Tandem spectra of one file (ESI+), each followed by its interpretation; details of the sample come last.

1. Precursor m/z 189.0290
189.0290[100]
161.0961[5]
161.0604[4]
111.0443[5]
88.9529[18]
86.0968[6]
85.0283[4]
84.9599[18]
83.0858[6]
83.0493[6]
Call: Low-mass fragments fit 111.0443 C6H7O2+, 85.0283 C4H5O2+. No confident formula. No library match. Elutes at 1.1 min.

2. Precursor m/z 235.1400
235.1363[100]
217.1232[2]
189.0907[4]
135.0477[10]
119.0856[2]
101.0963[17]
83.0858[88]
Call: Low-mass fragments fit 101.0963 C6H13O+, 83.0858 C6H11+. No confident formula. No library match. Elutes at 2.5 min.

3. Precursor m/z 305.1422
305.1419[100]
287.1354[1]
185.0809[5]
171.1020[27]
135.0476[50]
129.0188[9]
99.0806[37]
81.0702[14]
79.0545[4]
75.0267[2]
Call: Ranked ion formulas (unconfirmed): C14H25O5S+ (82% of fragment height). Top candidate: [M+H]+ of C14H24O5S. Under C14H25O5S+: main product ions: 185.0809 C9H13O4+, 171.1020 C9H15O3+, 135.0476 C5H11O2S+, 129.0188 C5H5O4+, 99.0806 C6H11O+, 81.0702 C6H9+, 79.0545 C6H7+. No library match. Elutes at 3.7 min.

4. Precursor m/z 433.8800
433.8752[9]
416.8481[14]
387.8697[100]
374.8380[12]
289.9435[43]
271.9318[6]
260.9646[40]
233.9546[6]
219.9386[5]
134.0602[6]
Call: Reads as inorganic or metal-containing ion. (p = 0.80). Elutes at 3.7 min.

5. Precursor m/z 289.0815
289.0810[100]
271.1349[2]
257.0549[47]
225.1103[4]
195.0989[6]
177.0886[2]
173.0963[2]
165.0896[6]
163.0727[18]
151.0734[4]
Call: Best ion formula, uncertain: C10H19NaO6P+. (p = 0.61). Elutes at 4.0 min.
Assigned peaks: 289.0810 C10H19NaO6P+ (precursor); 257.0549 C9H15NaO5P+ (loss of CH4O); 195.0989 C9H16NaO3+ (loss of CH3O3P); 177.0886 C9H14NaO2+; 165.0896 C8H14NaO2+; 163.0727 C8H12NaO2+; 151.0734 C7H12NaO2+

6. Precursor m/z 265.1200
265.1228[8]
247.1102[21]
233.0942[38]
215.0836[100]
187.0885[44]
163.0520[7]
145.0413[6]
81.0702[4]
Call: Best ion formula, uncertain: C11H22O5P+. (p = 0.62). Elutes at 4.1 min.
Assigned peaks: 265.1228 C11H22O5P+ (precursor); 247.1102 C11H20O4P+ (loss of H2O); 233.0942 C10H18O4P+ (loss of CH4O); 215.0836 C10H16O3P+ (loss of CH6O2); 163.0520 C6H12O3P+

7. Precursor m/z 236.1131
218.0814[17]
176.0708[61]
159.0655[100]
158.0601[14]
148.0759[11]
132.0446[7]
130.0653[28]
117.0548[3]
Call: [M+NH4]+ of C9H14O6, probably triacetin, CC(=O)OCC(COC(C)=O)OC(C)=O. Much of the strong signal is not assigned to this ion. Elutes at 4.7 min.

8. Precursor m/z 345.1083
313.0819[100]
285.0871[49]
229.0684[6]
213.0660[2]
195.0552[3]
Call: Ion C17H17N2O6+, likely [M+H]+ of C17H16N2O6; structure open. (p = 0.87). Elutes at 4.8 min.
Assigned peaks: 313.0819 C16H13N2O5+ (loss of CH4O); 285.0871 C15H13N2O4+ (loss of C2H4O2)

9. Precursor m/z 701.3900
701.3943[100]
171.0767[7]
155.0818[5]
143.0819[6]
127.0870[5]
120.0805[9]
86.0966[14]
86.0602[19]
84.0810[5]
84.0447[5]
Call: Low-mass fragments fit 171.0767 C7H11N2O3+, 155.0818 C7H11N2O2+, 143.0819 C6H11N2O2+, 127.0870 C6H11N2O+, 120.0805 C8H10N+, 86.0966 C5H12N+, 86.0602 C4H8NO+, 84.0810 C5H10N+, 84.0447 C4H6NO+. Commonly read as 120.0805 (phenylalanine immonium), 86.0966 (leucine or isoleucine immonium), 84.0810 (lysine or pipecolate immonium), though other structures fit. Ranked ion formulas (unconfirmed): C38H52F3N4O5+ (84% of fragment height). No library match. Elutes at 4.9 min.

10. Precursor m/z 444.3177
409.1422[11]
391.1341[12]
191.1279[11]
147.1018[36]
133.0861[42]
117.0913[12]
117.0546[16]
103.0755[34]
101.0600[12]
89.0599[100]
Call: Ion C20H46NO9+, likely [M+NH4]+ of C20H42O9; structure open. (p = 0.88). Elutes at 5.4 min.
Assigned peaks: 191.1279 C9H19O4+; 147.1018 C7H15O3+; 133.0861 C6H13O3+; 117.0913 C6H13O2+; 117.0546 C5H9O3+; 103.0755 C5H11O2+; 101.0600 C5H9O2+; 89.0599 C4H9O2+

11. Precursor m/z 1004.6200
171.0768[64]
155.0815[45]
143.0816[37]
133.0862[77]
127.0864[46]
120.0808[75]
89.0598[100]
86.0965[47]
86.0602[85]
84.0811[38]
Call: Best ion formula, uncertain: C53H82N9O10+. (p = 0.56). Elutes at 5.6 min.
Assigned peaks: 171.0768 C7H11N2O3+; 155.0815 C7H11N2O2+; 143.0816 C6H11N2O2+; 127.0864 C6H11N2O+; 120.0808 C8H10N+; 86.0965 C5H12N+; 86.0602 C4H8NO+; 84.0811 C5H10N+

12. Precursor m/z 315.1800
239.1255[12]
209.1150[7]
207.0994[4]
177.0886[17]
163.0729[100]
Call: Best ion formula, uncertain: C16H27O6+. Possibly formed in the source. Much of the strong signal is not assigned to this ion. Elutes at 5.8 min.

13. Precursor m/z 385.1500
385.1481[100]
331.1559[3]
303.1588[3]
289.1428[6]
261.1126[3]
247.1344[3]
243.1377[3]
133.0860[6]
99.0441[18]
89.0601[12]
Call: Best ion formula, uncertain: C18H25O9+. (p = 0.58). Elutes at 5.9 min.
Assigned peaks: 385.1481 C18H25O9+ (precursor); 289.1428 C17H21O4+ (loss of CH4O5); 261.1126 C15H17O4+; 243.1377 C16H19O2+; 133.0860 C6H13O3+; 99.0441 C5H7O2+; 89.0601 C4H9O2+

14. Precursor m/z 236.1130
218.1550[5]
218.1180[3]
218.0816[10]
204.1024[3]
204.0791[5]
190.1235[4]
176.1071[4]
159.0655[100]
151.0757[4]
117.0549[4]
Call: [M+NH4]+ of C9H14O6, probably triacetin, CC(=O)OCC(COC(C)=O)OC(C)=O. (p = 0.80). Elutes at 6.0 min.
Assigned peaks: 159.0655 C7H11O4+ (loss of C2H7NO2)
Structure candidates for C9H14O6 [M+NH4]+, most likely first: 0.80 triacetin, CC(=O)OCC(COC(C)=O)OC(C)=O; 0.04 1,1-diacetyloxypropan-2-yl acetate, CC(=O)OC(C)C(OC(C)=O)OC(C)=O; 0.16 other

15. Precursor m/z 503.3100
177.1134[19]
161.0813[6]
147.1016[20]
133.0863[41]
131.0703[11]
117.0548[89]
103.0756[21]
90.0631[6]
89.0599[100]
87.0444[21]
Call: Low-mass fragments fit 161.0813 C7H13O4+, 147.1016 C7H15O3+, 133.0863 C6H13O3+, 131.0703 C6H11O3+, 117.0548 C5H9O3+, 103.0756 C5H11O2+, 89.0599 C4H9O2+, 87.0444 C4H7O2+. Commonly read as 133.0863 (polyethylene glycol unit), 89.0599 (polyethylene glycol unit), though other structures fit. Ranked ion formulas (unconfirmed): C21H48N2O9P+ (77% of fragment height). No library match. Elutes at 6.0 min.

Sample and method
Source given for the study: environmental samples
Instrument: Q Exactive
Material: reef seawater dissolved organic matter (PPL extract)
Setting: coral reef, Moorea
Extract: solid-phase extraction (PPL)
Study: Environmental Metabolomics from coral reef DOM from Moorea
